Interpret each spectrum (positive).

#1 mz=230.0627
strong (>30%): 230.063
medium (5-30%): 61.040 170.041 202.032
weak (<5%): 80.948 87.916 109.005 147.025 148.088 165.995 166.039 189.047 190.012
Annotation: Mass differences fit C2H4 to 202.032, C2H4O2 to 170.041. It comes off at 4.5 min.

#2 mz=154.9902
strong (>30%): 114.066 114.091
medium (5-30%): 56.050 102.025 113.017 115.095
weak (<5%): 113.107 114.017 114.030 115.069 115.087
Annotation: Unassigned. It comes off at 4.5 min.

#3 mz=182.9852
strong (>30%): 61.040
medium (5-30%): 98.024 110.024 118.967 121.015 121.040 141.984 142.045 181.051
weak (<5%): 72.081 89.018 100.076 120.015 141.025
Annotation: No confident match or formula. It comes off at 4.5 min.

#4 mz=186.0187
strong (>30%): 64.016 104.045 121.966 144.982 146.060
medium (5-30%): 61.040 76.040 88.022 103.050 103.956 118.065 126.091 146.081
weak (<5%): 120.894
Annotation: Small ions: 76.040 C2H6NO2+. It comes off at 4.5 min.

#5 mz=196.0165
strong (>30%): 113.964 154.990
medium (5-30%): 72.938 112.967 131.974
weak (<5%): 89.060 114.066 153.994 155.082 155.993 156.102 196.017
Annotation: Reads as inorganic or metal-containing ion. It comes off at 4.7 min.

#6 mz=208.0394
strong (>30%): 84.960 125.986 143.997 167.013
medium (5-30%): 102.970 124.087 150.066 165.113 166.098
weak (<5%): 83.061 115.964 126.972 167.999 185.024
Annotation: Reads as calcium adduct ion (CaC7H10N3O2+). It comes off at 4.7 min.

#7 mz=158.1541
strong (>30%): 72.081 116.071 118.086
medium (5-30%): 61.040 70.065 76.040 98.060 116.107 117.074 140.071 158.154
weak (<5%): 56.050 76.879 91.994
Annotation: Ion C9H20NO+, likely [M+H]+ of C9H19NO; structure open. Some main peaks are unassigned, so the spectrum may be mixed. It comes off at 4.7 min.

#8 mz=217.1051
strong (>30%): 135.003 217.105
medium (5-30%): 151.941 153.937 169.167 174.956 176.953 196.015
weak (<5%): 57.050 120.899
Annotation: Reads as inorganic or metal-containing ion. A better scan would help confirm this. It comes off at 4.7 min.

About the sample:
Species: Rattus norvegicus
MS platform: Q Exactive
Preparation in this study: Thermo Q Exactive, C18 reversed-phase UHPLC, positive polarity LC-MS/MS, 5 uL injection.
Material: urine
Method: C18 RP-UHPLC, Q Exactive, positive mode
